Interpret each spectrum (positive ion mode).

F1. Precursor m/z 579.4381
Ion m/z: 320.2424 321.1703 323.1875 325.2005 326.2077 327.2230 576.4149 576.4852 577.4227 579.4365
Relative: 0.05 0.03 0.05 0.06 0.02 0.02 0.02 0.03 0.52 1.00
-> Tentative formulas, best first: C33H59N2O6+ 0.34. RT 10.4 min.

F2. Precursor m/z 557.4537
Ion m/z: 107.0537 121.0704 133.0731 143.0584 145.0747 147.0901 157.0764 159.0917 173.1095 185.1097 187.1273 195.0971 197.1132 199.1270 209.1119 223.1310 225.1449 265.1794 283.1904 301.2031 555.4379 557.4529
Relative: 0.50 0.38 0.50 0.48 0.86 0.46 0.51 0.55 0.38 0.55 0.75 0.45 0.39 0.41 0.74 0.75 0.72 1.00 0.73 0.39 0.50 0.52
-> By mass alone: 159.0917 C10H11N2+, 157.0764 C10H9N2+. Possible markers: 159.0917 (tryptophan immonium). RT 10.4 min.

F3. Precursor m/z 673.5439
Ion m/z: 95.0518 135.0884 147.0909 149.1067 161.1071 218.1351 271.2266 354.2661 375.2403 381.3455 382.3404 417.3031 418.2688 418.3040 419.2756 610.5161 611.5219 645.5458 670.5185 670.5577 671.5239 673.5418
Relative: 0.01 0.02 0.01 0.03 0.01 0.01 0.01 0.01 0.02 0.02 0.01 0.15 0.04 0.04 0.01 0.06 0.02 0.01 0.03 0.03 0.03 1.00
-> Ion formula probably C42H73O6+. This scan alone may not settle the call. RT 10.5 min.

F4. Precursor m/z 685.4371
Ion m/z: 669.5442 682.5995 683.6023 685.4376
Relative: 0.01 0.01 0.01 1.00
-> Composition C42H63NaO4P+; not identified further. This ion alone may not settle the call. RT 11.0 min.

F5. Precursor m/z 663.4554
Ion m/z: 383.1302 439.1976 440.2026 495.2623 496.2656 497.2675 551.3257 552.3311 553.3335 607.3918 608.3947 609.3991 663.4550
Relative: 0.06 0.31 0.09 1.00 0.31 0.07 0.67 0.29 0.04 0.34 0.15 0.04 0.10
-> Composition C42H64O4P+; not identified further. This scan alone may not settle the call. RT 11.0 min.

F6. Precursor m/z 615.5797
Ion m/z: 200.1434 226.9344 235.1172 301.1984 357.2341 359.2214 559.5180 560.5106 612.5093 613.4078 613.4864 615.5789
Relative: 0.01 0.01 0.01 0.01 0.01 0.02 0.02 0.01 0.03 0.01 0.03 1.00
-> Reads as inorganic or metal-containing ion. This scan alone may not settle the call. RT 11.1 min.

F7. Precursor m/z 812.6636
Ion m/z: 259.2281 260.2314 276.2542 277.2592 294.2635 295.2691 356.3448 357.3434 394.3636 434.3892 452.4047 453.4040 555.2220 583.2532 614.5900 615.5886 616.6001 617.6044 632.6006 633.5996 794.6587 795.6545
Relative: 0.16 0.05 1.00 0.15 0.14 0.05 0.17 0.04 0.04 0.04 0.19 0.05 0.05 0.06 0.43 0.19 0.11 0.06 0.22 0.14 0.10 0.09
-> Likely the lipid HexCer 41:2;O3 (C47H89NO9, [M+H]+). RT 11.2 min.

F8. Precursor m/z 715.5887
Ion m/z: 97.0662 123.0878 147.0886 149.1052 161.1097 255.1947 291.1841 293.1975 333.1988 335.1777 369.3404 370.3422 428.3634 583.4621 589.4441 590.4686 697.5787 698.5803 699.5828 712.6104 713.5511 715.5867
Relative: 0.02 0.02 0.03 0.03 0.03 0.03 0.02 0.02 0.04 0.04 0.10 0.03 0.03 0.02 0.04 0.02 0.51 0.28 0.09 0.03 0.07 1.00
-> Ion formula probably C45H79O6+. This scan alone may not settle the call. RT 11.5 min.

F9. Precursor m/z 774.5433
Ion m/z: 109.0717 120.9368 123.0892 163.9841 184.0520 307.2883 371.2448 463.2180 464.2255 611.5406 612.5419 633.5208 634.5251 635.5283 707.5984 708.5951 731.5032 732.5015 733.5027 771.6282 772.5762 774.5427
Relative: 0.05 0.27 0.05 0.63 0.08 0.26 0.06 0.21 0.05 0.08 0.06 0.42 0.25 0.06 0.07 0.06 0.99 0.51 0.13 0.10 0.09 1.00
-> Composition C43H78NNaO7P+; not identified further. This ion alone may not settle the call. RT 12.1 min.

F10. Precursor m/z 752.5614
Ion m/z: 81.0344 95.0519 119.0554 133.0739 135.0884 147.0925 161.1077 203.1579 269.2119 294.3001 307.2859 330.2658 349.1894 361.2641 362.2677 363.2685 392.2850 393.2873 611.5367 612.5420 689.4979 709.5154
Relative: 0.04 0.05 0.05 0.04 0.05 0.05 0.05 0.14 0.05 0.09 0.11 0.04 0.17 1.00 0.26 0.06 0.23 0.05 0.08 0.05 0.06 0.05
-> Composition C43H79NO7P+; not identified further. This scan alone may not settle the call. RT 12.1 min.

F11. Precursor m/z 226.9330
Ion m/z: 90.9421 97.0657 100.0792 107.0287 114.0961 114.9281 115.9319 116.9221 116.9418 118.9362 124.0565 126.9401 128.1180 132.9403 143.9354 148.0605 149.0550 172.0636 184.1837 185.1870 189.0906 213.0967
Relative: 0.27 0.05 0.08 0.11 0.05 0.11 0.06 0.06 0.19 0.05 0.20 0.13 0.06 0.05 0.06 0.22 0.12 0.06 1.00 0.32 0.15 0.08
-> Reads as inorganic or metal-containing ion. This scan alone may not settle the call. RT 12.2 min.

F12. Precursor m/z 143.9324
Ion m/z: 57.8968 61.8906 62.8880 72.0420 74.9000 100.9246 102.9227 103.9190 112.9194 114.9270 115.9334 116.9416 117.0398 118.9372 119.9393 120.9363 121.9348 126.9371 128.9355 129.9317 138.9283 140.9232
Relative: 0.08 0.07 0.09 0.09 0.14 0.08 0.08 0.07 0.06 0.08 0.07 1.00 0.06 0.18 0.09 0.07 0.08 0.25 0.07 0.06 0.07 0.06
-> Reads as inorganic or metal-containing ion. RT 12.3 min.

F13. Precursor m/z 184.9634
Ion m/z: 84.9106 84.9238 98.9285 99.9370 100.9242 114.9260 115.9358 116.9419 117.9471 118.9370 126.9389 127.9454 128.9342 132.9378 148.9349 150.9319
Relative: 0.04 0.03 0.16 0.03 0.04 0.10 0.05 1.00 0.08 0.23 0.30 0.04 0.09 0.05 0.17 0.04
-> Reads as inorganic or metal-containing ion. RT 12.3 min.

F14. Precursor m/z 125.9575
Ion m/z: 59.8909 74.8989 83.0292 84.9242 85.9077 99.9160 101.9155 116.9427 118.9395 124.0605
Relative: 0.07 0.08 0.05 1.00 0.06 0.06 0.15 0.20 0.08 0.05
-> Reads as inorganic or metal-containing ion. RT 12.3 min.

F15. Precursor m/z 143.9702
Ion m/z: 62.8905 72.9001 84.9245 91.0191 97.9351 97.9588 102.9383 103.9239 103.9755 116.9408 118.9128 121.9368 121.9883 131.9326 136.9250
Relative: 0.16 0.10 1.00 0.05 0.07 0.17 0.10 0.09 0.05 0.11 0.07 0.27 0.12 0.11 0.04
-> Reads as inorganic or metal-containing ion. RT 12.4 min.

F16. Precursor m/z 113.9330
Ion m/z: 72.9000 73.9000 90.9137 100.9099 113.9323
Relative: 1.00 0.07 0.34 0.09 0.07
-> Reads as inorganic or metal-containing ion. RT 12.5 min.

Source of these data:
Species: Sarcophyton glaucum
Mass spectrometer: maXis
This injection: material: soft coral crude extract; extract: dichloromethane-methanol (1:1); strain: S. glaucum clade D; latitude and longitude as deposited: 7.31 N, 134.23 E; setting: Siaies Tunnel; method: C18 reverse phase, ESI positive, maXis
Project: Sarcophyton coral samples from Palau
Tags: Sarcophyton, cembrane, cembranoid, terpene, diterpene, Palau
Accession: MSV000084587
